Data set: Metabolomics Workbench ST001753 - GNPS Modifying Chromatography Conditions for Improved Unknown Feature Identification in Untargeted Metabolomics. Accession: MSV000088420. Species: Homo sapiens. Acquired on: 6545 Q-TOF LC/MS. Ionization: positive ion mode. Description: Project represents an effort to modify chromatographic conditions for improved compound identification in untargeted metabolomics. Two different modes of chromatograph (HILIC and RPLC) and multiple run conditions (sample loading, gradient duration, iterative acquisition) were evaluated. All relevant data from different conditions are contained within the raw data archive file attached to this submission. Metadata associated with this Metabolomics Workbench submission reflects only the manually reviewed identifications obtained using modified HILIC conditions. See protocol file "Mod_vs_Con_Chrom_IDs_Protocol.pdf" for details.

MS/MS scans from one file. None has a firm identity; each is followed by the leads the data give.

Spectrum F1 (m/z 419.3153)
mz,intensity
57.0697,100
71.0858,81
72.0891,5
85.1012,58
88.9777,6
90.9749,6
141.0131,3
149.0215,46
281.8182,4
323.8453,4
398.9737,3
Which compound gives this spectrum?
Candidate ion formulas, none certain: C26H43O4+ (score 0.86, explains 54%). Top candidate: [M+H]+ of C26H42O4. Under C26H43O4+: fragments: 85.1012 C6H13+, 71.0858 C5H11+, 57.0697 C4H9+. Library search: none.

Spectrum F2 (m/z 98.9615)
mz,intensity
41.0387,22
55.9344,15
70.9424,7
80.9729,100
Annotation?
Reads as inorganic or metal-containing ion. Estimated probability 0.80.

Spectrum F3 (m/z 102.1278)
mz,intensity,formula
41.0388,5,C3H5+ (loss of C3H11N)
44.0497,16,C2H6N+ (loss of C4H10)
46.0654,45,C2H8N+ (loss of C4H8)
52.9395,4,
58.0654,100,C3H8N+ (loss of C3H8)
72.0816,19,
73.0889,4,
73.9361,9,
74.0968,57,C4H12N+ (loss of C2H4)
87.0663,2,
102.1280,50,C6H16N+ precursor
What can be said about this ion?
Likely Triethylamine, CCN(CC)CC (C6H15N, [M+H]+). Estimated probability 0.80.
Structure candidates for C6H15N [M+H]+, most likely first: Triethylamine, CCN(CC)CC, p=80% | something else, p=20%

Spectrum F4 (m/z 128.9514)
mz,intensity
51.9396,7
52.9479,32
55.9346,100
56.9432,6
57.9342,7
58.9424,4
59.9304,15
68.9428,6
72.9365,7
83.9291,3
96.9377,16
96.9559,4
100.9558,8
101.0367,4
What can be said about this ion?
Reads as inorganic or metal-containing ion. Estimated probability 0.80.

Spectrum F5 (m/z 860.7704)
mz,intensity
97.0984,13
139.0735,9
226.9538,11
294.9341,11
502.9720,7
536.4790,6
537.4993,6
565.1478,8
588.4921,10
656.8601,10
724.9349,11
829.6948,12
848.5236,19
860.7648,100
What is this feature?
Best ion formula, uncertain: C54H102NO6+.

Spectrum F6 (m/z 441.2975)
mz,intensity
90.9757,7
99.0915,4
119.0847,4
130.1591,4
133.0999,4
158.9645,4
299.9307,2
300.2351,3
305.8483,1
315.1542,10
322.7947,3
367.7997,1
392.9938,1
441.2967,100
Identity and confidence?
Best ion formula, uncertain: C26H42NaO4+. This spectrum alone may not be enough to confirm it.

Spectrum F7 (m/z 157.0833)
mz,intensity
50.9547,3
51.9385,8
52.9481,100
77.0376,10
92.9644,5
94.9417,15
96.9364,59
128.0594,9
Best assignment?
Reads as inorganic or metal-containing ion. Estimated probability 0.80.

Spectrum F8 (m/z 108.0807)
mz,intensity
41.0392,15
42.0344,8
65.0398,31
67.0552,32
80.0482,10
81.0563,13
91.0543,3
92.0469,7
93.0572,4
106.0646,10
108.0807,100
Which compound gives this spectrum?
Best ion formula, uncertain: C7H10N+. This spectrum alone may not be enough to confirm it.

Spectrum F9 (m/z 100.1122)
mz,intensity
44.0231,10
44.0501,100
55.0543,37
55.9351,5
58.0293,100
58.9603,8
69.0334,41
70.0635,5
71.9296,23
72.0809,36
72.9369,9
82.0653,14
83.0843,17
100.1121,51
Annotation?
Best ion formula, uncertain: C6H14N+. This spectrum alone may not be enough to confirm it.

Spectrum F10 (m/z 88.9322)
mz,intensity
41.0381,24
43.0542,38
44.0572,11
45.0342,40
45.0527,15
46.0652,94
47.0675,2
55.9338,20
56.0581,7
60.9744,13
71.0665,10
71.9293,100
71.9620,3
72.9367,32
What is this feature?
Likely iron adduct ion: FeHO2+. Estimated probability 0.97.

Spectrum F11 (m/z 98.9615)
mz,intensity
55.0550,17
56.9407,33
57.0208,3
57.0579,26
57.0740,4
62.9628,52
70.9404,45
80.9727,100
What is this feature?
Reads as inorganic or metal-containing ion. Estimated probability 0.80.

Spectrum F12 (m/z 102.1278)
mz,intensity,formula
41.0393,13,C3H5+ (loss of C3H11N)
44.0498,16,C2H6N+ (loss of C4H10)
46.0656,92,C2H8N+ (loss of C4H8)
57.0700,20,C4H9+ (loss of C2H7N)
58.0650,100,C3H8N+ (loss of C3H8)
72.0802,16,C4H10N+ (loss of C2H6)
72.9371,3,
73.9369,10,
74.0966,87,C4H12N+ (loss of C2H4)
84.9363,6,
102.1277,97,C6H16N+ precursor
What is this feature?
Likely Triethylamine, CCN(CC)CC (C6H15N, [M+H]+). Likely class: Organonitrogen compounds. Estimated probability 0.80.
Structure candidates for C6H15N [M+H]+, most likely first: Triethylamine, CCN(CC)CC, p=80% | something else, p=20%

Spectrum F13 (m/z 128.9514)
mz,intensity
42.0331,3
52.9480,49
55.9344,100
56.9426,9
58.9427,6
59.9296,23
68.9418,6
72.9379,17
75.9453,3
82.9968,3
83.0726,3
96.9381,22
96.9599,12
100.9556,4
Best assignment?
Reads as inorganic or metal-containing ion. Estimated probability 0.80.

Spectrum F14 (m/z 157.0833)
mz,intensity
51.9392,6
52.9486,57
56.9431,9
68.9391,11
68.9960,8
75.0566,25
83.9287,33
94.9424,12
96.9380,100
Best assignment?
Reads as inorganic or metal-containing ion. Estimated probability 0.80.

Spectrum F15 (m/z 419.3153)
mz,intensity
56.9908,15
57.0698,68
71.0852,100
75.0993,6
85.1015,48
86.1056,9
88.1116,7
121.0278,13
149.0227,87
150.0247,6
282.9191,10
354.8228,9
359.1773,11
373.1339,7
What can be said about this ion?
Candidate ion formulas, none certain: C26H43O4+ (score 0.83, explains 51%). Top candidate: [M+H]+ of C26H42O4. Under C26H43O4+: peaks explained: 149.0227 C8H5O3+, 121.0278 C7H5O2+, 85.1015 C6H13+, 71.0852 C5H11+, 57.0698 C4H9+. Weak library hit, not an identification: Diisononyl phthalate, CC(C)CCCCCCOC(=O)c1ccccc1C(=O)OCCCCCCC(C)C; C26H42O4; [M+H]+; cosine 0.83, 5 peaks.

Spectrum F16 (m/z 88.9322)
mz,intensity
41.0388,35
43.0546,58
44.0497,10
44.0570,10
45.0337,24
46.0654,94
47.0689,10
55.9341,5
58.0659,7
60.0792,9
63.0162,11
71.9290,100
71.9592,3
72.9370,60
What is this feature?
Likely iron adduct ion: FeHO2+. Estimated probability 0.97.

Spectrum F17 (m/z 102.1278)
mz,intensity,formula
41.0387,9,C3H5+ (loss of C3H11N)
44.0499,10,C2H6N+ (loss of C4H10)
45.0348,2,
46.0295,6,
46.0655,49,C2H8N+ (loss of C4H8)
57.0697,19,C4H9+ (loss of C2H7N)
57.9348,3,
57.9424,4,
58.0652,100,C3H8N+ (loss of C3H8)
70.0667,4,
72.0807,15,C4H10N+ (loss of C2H6)
73.9377,5,
74.0961,54,C4H12N+ (loss of C2H4)
102.1275,45,C6H16N+ precursor
What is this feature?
Likely Triethylamine, CCN(CC)CC (C6H15N, [M+H]+). Likely class: Organonitrogen compounds. Estimated probability 0.80.
Structure candidates for C6H15N [M+H]+, most likely first: Triethylamine, CCN(CC)CC, p=80% | something else, p=20%

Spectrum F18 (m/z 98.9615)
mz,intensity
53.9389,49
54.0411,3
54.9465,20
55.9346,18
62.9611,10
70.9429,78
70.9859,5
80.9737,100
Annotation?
Reads as inorganic or metal-containing ion. Estimated probability 0.80.

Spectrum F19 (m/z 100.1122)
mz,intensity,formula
41.0399,13,
42.0424,15,
44.0137,12,
44.0496,100,C2H6N+ (loss of C4H8)
55.0542,71,C4H7+ (loss of C2H7N)
55.9347,10,
58.0295,61,
58.9523,9,
69.0334,27,
71.9298,22,
71.9523,14,
72.0810,37,C4H10N+ (loss of C2H4)
72.9374,21,
100.1124,44,C6H14N+ precursor
Annotation?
Best ion formula, uncertain: C6H14N+. This spectrum alone may not be enough to confirm it. Estimated probability 0.84.
Structure candidates for C6H13N [M+H]+, most likely first: CC1CCCCN1, p=9% | Cyclohexylamine, NC1CCCCC1, p=5% | something else, p=86%

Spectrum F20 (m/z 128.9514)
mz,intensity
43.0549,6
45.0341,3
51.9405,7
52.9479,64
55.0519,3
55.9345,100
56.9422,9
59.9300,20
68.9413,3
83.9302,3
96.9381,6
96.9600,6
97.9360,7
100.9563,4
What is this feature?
Reads as inorganic or metal-containing ion. Estimated probability 0.80.

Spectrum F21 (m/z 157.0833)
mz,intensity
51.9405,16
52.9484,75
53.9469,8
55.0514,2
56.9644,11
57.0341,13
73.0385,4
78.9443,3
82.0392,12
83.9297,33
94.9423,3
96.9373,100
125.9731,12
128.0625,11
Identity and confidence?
Reads as inorganic or metal-containing ion. Estimated probability 0.80.

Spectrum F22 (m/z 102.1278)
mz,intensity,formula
41.0387,12,C3H5+ (loss of C3H11N)
44.0496,23,C2H6N+ (loss of C4H10)
46.0651,79,C2H8N+ (loss of C4H8)
55.0547,7,C4H7+ (loss of C2H9N)
57.0697,14,C4H9+ (loss of C2H7N)
58.0656,100,C3H8N+ (loss of C3H8)
72.0811,40,C4H10N+ (loss of C2H6)
72.9360,4,
73.9372,4,
74.0961,42,C4H12N+ (loss of C2H4)
102.1277,80,C6H16N+ precursor
Identity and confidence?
Likely Triethylamine, CCN(CC)CC (C6H15N, [M+H]+). Estimated probability 0.80.
Structure candidates for C6H15N [M+H]+, most likely first: Triethylamine, CCN(CC)CC, p=80% | something else, p=20%

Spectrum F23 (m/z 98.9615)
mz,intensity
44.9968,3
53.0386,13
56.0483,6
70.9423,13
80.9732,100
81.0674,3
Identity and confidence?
Reads as inorganic or metal-containing ion. Estimated probability 0.80.

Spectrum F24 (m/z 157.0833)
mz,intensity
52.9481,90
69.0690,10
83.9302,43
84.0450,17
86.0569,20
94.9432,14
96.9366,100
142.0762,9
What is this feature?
Reads as inorganic or metal-containing ion. Estimated probability 0.80.

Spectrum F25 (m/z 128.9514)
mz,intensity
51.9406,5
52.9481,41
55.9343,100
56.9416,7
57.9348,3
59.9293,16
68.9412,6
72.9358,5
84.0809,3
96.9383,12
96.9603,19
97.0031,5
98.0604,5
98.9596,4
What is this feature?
Reads as inorganic or metal-containing ion. Estimated probability 0.80.

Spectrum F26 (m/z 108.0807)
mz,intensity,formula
41.0385,13,C3H5+ (loss of C4H5N)
53.0393,5,C4H5+ (loss of C3H5N)
65.0387,21,C5H5+ (loss of C2H5N)
66.0450,4,
67.0532,19,C5H7+ (loss of C2H3N)
80.0493,10,C5H6N+ (loss of C2H4)
81.0559,1,
81.0706,2,C6H9+ (loss of HCN)
92.0503,21,
93.0587,5,
106.0647,2,
108.0804,100,C7H10N+ precursor
Identity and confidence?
Best ion formula, uncertain: C7H10N+. This spectrum alone may not be enough to confirm it. Estimated probability 0.84.

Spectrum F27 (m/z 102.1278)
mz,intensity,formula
41.0384,11,C3H5+ (loss of C3H11N)
44.0496,5,C2H6N+ (loss of C4H10)
46.0290,4,
46.0653,30,C2H8N+ (loss of C4H8)
55.9569,4,
57.0695,11,C4H9+ (loss of C2H7N)
58.0654,100,C3H8N+ (loss of C3H8)
72.0803,17,C4H10N+ (loss of C2H6)
74.0962,87,C4H12N+ (loss of C2H4)
83.9297,3,
87.0679,6,
102.1271,58,C6H16N+ precursor
Identity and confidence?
Likely Triethylamine, CCN(CC)CC (C6H15N, [M+H]+). Estimated probability 0.80.
Structure candidates for C6H15N [M+H]+, most likely first: Triethylamine, CCN(CC)CC, p=80% | something else, p=20%

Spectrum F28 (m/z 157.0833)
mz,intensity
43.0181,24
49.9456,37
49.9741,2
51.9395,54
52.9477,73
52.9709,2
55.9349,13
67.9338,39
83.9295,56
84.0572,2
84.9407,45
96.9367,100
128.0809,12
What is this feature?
Reads as inorganic or metal-containing ion. Estimated probability 0.80.

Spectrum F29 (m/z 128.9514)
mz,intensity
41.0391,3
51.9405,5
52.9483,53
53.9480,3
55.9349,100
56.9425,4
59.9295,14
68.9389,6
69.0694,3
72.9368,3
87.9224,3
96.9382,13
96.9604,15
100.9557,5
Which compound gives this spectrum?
Reads as inorganic or metal-containing ion. Estimated probability 0.80.
